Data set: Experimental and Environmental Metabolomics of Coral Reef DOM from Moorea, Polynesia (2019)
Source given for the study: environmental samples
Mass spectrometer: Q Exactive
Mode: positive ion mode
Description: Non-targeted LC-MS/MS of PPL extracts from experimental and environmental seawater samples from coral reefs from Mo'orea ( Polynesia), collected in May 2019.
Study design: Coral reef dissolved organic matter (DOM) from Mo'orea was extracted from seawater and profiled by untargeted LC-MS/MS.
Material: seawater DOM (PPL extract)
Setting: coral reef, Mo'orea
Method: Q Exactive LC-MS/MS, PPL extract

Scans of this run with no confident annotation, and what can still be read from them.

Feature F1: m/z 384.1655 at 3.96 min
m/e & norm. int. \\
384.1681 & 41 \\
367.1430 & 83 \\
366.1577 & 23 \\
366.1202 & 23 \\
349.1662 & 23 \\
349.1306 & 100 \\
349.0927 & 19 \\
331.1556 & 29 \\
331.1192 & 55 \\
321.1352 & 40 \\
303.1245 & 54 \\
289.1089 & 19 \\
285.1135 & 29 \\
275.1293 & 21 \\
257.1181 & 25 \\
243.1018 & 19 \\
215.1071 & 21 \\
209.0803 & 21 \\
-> Ion C18H26NO8+, likely [M+NH4]+ of C18H22O8; structure open.

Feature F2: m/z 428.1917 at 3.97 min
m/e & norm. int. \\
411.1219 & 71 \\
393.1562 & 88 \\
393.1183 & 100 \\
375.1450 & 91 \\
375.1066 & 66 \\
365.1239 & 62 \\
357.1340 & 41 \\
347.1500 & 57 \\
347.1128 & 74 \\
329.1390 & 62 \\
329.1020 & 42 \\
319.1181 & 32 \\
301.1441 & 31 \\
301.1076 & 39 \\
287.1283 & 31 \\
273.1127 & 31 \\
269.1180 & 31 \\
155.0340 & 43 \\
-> Ion C20H30NO9+, likely [M+NH4]+ of C20H26O9; structure open. Estimated probability 0.93.
Annotated peaks: 155.0340: C7H7O4+; 269.1180: C17H17O3+; 287.1283: C17H19O4+; 301.1076: C17H17O5+; 301.1441: C18H21O4+; 319.1181: C17H19O6+; 329.1020: C18H17O6+; 329.1390: C19H21O5+; 347.1128: C18H19O7+; 347.1500: C19H23O6+; 357.1340: C20H21O6+; 365.1239: C18H21O8+; 375.1450: C20H23O7+

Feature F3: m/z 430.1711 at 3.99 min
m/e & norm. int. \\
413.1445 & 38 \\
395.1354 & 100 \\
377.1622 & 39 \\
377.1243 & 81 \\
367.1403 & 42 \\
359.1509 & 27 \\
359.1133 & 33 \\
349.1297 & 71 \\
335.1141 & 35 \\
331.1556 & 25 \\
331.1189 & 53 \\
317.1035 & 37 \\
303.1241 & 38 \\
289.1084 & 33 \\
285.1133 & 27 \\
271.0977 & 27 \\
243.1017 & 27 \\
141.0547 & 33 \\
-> Ion C19H28NO10+, likely [M+NH4]+ of C19H24O10; structure open.

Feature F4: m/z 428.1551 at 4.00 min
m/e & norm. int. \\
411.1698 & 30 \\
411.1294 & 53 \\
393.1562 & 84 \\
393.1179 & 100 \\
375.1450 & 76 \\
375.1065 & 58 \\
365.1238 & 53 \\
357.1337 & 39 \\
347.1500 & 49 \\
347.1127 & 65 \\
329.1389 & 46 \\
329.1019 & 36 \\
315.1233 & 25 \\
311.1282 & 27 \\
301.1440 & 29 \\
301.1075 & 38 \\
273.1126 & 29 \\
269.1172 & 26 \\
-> Ion C19H26NO10+, likely [M+NH4]+ of C19H22O10; structure open. Estimated probability 0.89.
Annotated peaks: 269.1172: C17H17O3+; 273.1126: C16H17O4+; 301.1075: C17H17O5+; 301.1440: C18H21O4+; 315.1233: C18H19O5+; 329.1019: C18H17O6+; 347.1127: C18H19O7+; 365.1238: C18H21O8+; 393.1179: C19H21O9+; 411.1294: C19H23O10+

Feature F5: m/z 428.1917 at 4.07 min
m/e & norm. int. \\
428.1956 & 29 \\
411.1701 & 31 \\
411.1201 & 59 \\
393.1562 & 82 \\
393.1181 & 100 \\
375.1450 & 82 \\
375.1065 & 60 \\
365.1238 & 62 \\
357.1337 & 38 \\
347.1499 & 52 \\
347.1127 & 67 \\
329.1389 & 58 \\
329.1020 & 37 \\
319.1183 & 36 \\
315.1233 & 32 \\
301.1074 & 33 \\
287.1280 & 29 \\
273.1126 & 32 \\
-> Ion C20H30NO9+, likely [M+NH4]+ of C20H26O9; structure open. Estimated probability 0.96.
Annotated peaks: 287.1280: C17H19O4+; 301.1074: C17H17O5+; 315.1233: C18H19O5+; 319.1183: C17H19O6+; 329.1020: C18H17O6+; 329.1389: C19H21O5+; 347.1127: C18H19O7+; 347.1499: C19H23O6+; 357.1337: C20H21O6+; 365.1238: C18H21O8+; 375.1450: C20H23O7+; 428.1956: precursor

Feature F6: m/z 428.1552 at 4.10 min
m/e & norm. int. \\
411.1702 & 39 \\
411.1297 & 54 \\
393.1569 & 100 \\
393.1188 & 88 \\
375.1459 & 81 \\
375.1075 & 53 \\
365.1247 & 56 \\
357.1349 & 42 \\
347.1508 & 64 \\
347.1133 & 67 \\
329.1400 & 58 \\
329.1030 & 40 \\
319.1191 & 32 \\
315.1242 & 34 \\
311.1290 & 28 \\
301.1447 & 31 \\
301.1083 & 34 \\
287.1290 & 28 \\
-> Ion C19H26NO10+, likely [M+NH4]+ of C19H22O10; structure open. Estimated probability 0.87.
Annotated peaks: 287.1290: C17H19O4+; 301.1083: C17H17O5+; 301.1447: C18H21O4+; 329.1030: C18H17O6+; 347.1133: C18H19O7+; 375.1075: C19H19O8+; 393.1188: C19H21O9+; 411.1297: C19H23O10+

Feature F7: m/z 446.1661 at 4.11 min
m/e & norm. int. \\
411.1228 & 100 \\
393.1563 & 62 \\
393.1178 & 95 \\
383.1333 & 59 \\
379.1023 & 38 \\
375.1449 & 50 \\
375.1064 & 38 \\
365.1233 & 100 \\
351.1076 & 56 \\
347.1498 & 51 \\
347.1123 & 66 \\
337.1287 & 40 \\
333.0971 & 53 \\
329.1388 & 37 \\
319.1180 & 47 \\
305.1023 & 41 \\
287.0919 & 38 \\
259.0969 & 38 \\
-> Ion C19H28NO11+, likely [M+NH4]+ of C19H24O11; structure open. Estimated probability 0.89.
Annotated peaks: 287.0919: C16H15O5+; 305.1023: C16H17O6+; 319.1180: C17H19O6+; 333.0971: C17H17O7+; 337.1287: C17H21O7+; 347.1123: C18H19O7+; 351.1076: C17H19O8+; 365.1233: C18H21O8+; 379.1023: C18H19O9+; 383.1333: C18H23O9+; 393.1178: C19H21O9+

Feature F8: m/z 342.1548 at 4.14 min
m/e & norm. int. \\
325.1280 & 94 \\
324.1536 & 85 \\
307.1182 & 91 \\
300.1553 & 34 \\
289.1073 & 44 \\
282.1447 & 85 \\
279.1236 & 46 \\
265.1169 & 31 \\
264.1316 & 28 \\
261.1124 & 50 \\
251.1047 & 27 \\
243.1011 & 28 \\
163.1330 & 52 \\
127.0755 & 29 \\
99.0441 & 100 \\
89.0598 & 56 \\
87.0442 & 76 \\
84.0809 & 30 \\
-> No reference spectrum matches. Ranked ion formulas (unconfirmed): C16H24NO7+ 0.68. Assuming C16H24NO7+: main product ions: 325.1280 C16H21O7+, 307.1182 C16H19O6+, 289.1073 C16H17O5+, 279.1236 C15H19O5+, 261.1124 C15H17O4+, 243.1011 C15H15O3+, 163.1330 C8H19O3+, 127.0755 C7H11O2+, 99.0441 C5H7O2+, 89.0598 C4H9O2+, 87.0442 C4H7O2+. Losses from the precursor: NH3 to 325.1280, H2O + NH3 to 307.1182.

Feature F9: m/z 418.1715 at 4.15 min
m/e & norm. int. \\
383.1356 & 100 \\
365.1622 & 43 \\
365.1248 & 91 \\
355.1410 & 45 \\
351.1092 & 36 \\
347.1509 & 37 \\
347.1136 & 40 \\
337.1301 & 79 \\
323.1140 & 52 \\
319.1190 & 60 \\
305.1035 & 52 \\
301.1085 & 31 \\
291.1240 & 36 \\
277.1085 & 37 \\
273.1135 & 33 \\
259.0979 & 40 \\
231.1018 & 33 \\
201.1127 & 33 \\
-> Ion C18H28NO10+, likely [M+NH4]+ of C18H24O10; structure open.

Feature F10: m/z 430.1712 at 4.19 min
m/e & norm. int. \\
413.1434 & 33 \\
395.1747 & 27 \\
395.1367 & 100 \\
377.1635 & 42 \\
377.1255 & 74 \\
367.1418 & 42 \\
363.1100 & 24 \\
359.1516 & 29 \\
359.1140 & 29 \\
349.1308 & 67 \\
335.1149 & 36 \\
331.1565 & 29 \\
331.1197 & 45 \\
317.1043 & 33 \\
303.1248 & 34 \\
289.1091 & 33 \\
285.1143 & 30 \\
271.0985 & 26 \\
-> The ion is C19H28NO10+. This scan alone may not settle the call.

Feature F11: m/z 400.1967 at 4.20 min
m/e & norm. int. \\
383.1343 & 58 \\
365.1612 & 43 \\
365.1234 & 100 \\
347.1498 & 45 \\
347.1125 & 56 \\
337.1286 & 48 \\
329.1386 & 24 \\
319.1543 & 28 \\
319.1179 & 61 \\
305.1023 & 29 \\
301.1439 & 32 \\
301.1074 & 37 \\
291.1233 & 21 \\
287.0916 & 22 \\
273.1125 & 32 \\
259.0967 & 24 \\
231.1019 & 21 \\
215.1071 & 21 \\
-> Ion C19H30NO8+, likely [M+NH4]+ of C19H26O8; structure open. Estimated probability 0.96.
Annotated peaks: 215.1071: C14H15O2+; 273.1125: C16H17O4+; 287.0916: C16H15O5+; 291.1233: C16H19O5+; 301.1074: C17H17O5+; 301.1439: C18H21O4+; 305.1023: C16H17O6+; 319.1179: C17H19O6+; 319.1543: C18H23O5+; 329.1386: C19H21O5+; 337.1286: C17H21O7+; 347.1498: C19H23O6+

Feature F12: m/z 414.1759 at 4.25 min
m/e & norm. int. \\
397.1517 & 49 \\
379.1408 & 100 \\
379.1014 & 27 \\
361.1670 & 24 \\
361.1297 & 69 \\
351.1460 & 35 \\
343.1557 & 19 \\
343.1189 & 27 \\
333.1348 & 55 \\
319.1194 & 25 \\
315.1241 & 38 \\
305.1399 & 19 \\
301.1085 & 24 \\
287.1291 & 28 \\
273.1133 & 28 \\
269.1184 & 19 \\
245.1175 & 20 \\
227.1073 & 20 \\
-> Ion C19H28NO9+, likely [M+NH4]+ of C19H24O9; structure open.

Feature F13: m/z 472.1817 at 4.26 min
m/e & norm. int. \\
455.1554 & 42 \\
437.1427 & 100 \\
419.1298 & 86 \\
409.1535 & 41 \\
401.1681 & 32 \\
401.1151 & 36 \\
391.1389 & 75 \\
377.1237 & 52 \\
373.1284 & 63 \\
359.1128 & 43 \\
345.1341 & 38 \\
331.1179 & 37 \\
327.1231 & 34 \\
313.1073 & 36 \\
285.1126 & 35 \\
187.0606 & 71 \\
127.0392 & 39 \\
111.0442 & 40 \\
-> The ion is C21H30NO11+. Estimated probability 0.99.
Annotated peaks: 111.0442: C6H7O2+; 127.0392: C6H7O3+; 187.0606: C8H11O5+; 313.1073: C18H17O5+; 327.1231: C19H19O5+; 331.1179: C18H19O6+; 345.1341: C19H21O6+; 359.1128: C19H19O7+; 373.1284: C20H21O7+; 377.1237: C19H21O8+; 391.1389: C20H23O8+; 401.1681: C18H27NO9+•; 455.1554: C21H27O11+

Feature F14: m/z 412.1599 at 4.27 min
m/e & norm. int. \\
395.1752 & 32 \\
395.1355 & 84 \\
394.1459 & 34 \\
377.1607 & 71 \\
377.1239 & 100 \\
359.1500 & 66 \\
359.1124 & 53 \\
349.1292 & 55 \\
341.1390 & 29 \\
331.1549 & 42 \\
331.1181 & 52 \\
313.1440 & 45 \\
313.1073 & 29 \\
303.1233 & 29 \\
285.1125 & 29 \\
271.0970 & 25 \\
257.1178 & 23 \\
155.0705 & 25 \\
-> Ion C19H26NO9+, likely [M+NH4]+ of C19H22O9; structure open. Estimated probability 0.86.
Annotated peaks: 155.0705: C8H11O3+; 257.1178: C16H17O3+; 271.0970: C16H15O4+; 285.1125: C17H17O4+; 303.1233: C17H19O5+; 313.1073: C18H17O5+; 331.1181: C18H19O6+; 349.1292: C18H21O7+; 359.1124: C19H19O7+; 377.1239: C19H21O8+

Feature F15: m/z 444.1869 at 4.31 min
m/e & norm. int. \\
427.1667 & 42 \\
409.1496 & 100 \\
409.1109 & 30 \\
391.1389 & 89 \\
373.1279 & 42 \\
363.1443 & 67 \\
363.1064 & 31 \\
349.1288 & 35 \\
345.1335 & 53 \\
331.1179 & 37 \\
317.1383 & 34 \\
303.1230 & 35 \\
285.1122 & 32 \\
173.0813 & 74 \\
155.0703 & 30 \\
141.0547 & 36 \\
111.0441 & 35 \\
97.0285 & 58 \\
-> Ion C20H30NO10+, likely [M+NH4]+ of C20H26O10; structure open. This scan alone may not settle the call. Estimated probability 0.93.
Annotated peaks: 97.0285: C5H5O2+; 111.0441: C6H7O2+; 141.0547: C7H9O3+; 155.0703: C8H11O3+; 173.0813: C8H13O4+; 285.1122: C17H17O4+; 303.1230: C17H19O5+; 317.1383: C18H21O5+; 331.1179: C18H19O6+; 345.1335: C19H21O6+; 349.1288: C18H21O7+; 363.1443: C19H23O7+; 373.1279: C20H21O7+; 391.1389: C20H23O8+; 409.1496: C20H25O9+
